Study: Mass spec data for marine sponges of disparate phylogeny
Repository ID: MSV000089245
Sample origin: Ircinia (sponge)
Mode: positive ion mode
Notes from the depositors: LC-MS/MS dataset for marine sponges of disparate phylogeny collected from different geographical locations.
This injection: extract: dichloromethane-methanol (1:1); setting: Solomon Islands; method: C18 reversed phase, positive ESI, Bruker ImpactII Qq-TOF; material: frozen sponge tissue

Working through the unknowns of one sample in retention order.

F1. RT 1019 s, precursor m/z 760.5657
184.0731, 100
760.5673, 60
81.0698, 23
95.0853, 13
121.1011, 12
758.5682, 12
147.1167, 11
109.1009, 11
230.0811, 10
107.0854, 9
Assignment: Tentatively the lipid PC 34:2 (C42H80NO8P, [M+H]+). The selected precursor is its M+2 isotope peak. Confidence 0.57.

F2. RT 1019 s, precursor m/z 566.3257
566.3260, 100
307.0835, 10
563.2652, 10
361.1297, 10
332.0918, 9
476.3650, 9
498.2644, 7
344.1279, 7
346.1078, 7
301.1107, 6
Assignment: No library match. No confident formula. Mass differences fit C5H8 to 498.2644.

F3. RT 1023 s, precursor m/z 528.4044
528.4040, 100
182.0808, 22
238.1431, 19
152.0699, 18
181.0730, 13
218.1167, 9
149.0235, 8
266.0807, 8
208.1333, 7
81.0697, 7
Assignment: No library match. Candidate ion formulas, none certain: C33H54NO4+ (score 0.89, explains 93%). Under C33H54NO4+: peaks explained: 238.1431 C13H20NO3+, 218.1167 C13H16NO2+, 208.1333 C12H18NO2+, 182.0808 C9H12NO3+, 152.0699 C8H10NO2+, 149.0235 C8H5O3+, 81.0697 C6H9+.

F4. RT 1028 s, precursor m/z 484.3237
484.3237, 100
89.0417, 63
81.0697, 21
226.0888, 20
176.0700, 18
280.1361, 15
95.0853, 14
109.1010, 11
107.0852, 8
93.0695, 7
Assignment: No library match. Candidate ion formulas, none certain: C30H46NO2S+ (score 0.43, explains 100%). By mass alone: 109.1010 C8H13+, 107.0852 C8H11+, 95.0853 C7H11+, 93.0695 C7H9+, 81.0697 C6H9+.

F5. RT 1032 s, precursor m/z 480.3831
190.0858, 100 = C11H12NO2+
480.3823, 88 = C32H50NO2+ (precursor)
89.0419, 58
260.1641, 31 = C16H22NO2+
226.0891, 30
95.0851, 26 = C7H11+
81.0699, 24 = C6H9+
176.0701, 22 = C10H10NO2+
280.1365, 22
109.1011, 18 = C8H13+
Assignment: Ion formula probably C32H50NO2+. A better scan would help confirm this. Confidence 0.62.
Chance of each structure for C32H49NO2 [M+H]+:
  CCC(C)Cn1cc2c(c1)C1(C)C(OC(C)=O)CC3C4(C)CCCC(C)(C)C4CCC3(C)C1C=C2 19%
  other 81%

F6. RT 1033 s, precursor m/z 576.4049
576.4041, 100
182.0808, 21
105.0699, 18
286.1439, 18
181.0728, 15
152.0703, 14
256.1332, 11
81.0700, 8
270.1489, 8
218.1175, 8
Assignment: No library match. Candidate ion formulas, none certain: C37H54NO4+ (score 0.25, explains 82%). By mass alone: 152.0703 C8H10NO2+, 105.0699 C8H9+, 81.0700 C6H9+.

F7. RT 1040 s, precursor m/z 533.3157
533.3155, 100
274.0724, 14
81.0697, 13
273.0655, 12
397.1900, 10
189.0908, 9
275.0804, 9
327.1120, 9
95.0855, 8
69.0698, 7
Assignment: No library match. Candidate ion formulas, none certain: C36H41N2O2+ (score 0.39, explains 90%). By mass alone: 95.0855 C7H11+, 81.0697 C6H9+, 69.0698 C5H9+.

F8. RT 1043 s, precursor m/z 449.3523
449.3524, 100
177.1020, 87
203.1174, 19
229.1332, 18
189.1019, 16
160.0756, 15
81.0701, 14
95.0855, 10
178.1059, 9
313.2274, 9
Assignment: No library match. Candidate ion formulas, none certain: C30H45N2O+ (score 0.48, explains 88%). By mass alone: 95.0855 C7H11+, 81.0701 C6H9+.

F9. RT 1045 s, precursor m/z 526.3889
494.3624, 100 = C32H48NO3+ (loss of CH4O)
312.1956, 44 = C20H26NO2+
462.3366, 44 = C31H44NO2+ (loss of C2H8O2)
464.3518, 40 = C31H46NO2+ (loss of C2H6O2)
495.3659, 39
526.3885, 36 = C33H52NO4+ (precursor)
313.2015, 18
314.2100, 17 = C20H28NO2+
242.1176, 14 = C15H16NO2+
298.1803, 12 = C19H24NO2+
Assignment: Ion formula probably C33H52NO4+. Confidence 0.79.

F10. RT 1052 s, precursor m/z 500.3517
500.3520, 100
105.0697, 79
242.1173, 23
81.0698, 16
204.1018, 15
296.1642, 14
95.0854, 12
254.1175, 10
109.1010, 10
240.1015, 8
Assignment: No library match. Candidate ion formulas, none certain: C34H46NO2+ (score 0.81, explains 96%). Under C34H46NO2+: peaks explained: 296.1642 C19H22NO2+, 254.1175 C16H16NO2+, 242.1173 C15H16NO2+, 240.1015 C15H14NO2+, 204.1018 C12H14NO2+, 109.1010 C8H13+, 105.0697 C8H9+, 95.0854 C7H11+, 81.0698 C6H9+.

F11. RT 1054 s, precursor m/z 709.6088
115.0866, 100 = C5H11N2O+
709.6095, 80 = C42H81N2O6+ (precursor)
184.0735, 25
116.0705, 22 = C5H10NO2+
70.0653, 15 = C4H8N+
133.0971, 9 = C5H13N2O2+
379.3315, 9 = C23H43N2O2+
380.3174, 8
116.0898, 5
397.3435, 5
Assignment: Ion formula probably C42H81N2O6+. Confidence 0.65.
Chance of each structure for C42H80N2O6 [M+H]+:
  CCCCCCCCCCCCCCCC(CC(=O)NC(CCCN)C(=O)O)OC(=O)CC(O)CCCCCCCC1CC1CCCCCC 44%
  other 56%

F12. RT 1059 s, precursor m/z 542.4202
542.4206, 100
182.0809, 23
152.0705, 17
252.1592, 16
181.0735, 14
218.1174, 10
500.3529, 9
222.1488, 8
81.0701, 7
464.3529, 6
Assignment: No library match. Candidate ion formulas, none certain: C34H56NO4+ (score 0.75, explains 87%). Under C34H56NO4+: fragment formulas: 464.3529 C31H46NO2+, 252.1592 C14H22NO3+, 222.1488 C13H20NO2+, 218.1174 C13H16NO2+, 182.0809 C9H12NO3+, 152.0705 C8H10NO2+, 81.0701 C6H9+.

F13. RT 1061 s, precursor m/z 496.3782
452.3524, 100 = C30H46NO2+ (loss of C2H4O)
105.0700, 94 = C8H9+
242.1177, 52 = C15H16NO2+
81.0699, 42 = C6H9+
453.3564, 34
95.0855, 30 = C7H11+
296.1647, 29 = C19H22NO2+
204.1018, 25 = C12H14NO2+
109.1010, 21 = C8H13+
107.0857, 20 = C8H11+
Assignment: Ion formula probably C32H50NO3+. Confidence 0.63.

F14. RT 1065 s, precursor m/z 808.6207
184.0730, 100 = C5H15NO4P+
808.6215, 13 = C47H87NO7P+ (precursor)
185.0768, 6
537.3486, 5
402.2296, 4
606.4185, 4
401.2238, 3
188.0945, 3
469.2839, 3
589.4149, 3
Assignment: Ion formula probably C47H87NO7P+. Confidence 0.87.

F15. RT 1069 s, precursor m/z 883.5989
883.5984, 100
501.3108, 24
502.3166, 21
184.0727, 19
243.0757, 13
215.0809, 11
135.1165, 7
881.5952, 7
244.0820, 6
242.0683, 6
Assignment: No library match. No confident formula. By mass alone: 135.1165 C10H15+.
